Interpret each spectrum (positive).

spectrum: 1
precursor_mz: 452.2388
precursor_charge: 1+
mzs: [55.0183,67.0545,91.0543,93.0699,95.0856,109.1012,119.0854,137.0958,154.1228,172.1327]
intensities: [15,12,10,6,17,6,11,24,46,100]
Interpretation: Low-mass fragments fit 154.1228 C9H16NO+, 137.0958 C9H13O+, 119.0854 C9H11+, 109.1012 C8H13+, 95.0856 C7H11+, 93.0699 C7H9+, 91.0543 C7H7+, 67.0545 C5H7+, 55.0183 C3H3O+. RT 508 s.

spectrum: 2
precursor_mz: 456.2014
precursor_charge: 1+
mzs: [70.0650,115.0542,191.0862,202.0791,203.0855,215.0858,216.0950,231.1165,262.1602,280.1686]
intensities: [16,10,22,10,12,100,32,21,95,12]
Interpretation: Low-mass fragments fit 115.0542 C9H7+, 70.0650 C4H8N+. Possible markers: 70.0650 (proline immonium). RT 510 s.

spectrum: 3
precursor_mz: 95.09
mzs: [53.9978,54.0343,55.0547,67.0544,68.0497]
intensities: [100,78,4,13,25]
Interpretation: No confident match or formula. RT 513 s.

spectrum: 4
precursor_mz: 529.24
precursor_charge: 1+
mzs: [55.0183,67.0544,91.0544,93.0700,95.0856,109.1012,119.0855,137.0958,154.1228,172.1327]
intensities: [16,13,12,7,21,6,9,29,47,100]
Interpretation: Low-mass fragments fit 154.1228 C9H16NO+, 137.0958 C9H13O+, 119.0855 C9H11+, 109.1012 C8H13+, 95.0856 C7H11+, 93.0700 C7H9+, 91.0544 C7H7+, 67.0544 C5H7+, 55.0183 C3H3O+. RT 514 s.

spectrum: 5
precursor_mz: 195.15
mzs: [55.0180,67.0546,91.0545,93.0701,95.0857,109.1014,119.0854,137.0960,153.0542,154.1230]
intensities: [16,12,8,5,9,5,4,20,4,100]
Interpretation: Low-mass fragments fit 154.1230 C9H16NO+, 137.0960 C9H13O+, 109.1014 C8H13+, 95.0857 C7H11+, 93.0701 C7H9+, 91.0545 C7H7+, 67.0546 C5H7+, 55.0180 C3H3O+. RT 517 s.

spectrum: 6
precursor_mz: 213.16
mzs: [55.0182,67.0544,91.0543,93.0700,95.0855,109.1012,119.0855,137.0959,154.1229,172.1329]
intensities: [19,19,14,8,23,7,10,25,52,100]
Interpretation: Low-mass fragments fit 172.1329 C9H18NO2+, 154.1229 C9H16NO+, 137.0959 C9H13O+, 119.0855 C9H11+, 109.1012 C8H13+, 95.0855 C7H11+, 93.0700 C7H9+, 91.0543 C7H7+, 67.0544 C5H7+, 55.0182 C3H3O+. RT 521 s.

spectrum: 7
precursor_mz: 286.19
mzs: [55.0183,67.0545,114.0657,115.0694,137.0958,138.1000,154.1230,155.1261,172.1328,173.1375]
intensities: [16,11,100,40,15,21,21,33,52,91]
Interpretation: Low-mass fragments fit 154.1230 C9H16NO+, 137.0958 C9H13O+, 67.0545 C5H7+, 55.0183 C3H3O+. RT 525 s.

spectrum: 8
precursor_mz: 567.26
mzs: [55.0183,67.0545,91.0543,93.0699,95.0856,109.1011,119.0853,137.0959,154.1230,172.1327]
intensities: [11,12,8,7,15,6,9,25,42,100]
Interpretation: Low-mass fragments fit 154.1230 C9H16NO+, 137.0959 C9H13O+, 119.0853 C9H11+, 109.1011 C8H13+, 95.0856 C7H11+, 93.0699 C7H9+, 91.0543 C7H7+, 67.0545 C5H7+, 55.0183 C3H3O+. RT 527 s.

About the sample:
Sample origin: Homo sapiens
Acquired on: Q Exactive
Sample: smoking: NonSmoker; extract: chloroform/methanol/water (1:3:1); clinical group: resistant hypertension patients; method: pHILIC, Q Exactive, positive mode MS/MS; material: urine
Data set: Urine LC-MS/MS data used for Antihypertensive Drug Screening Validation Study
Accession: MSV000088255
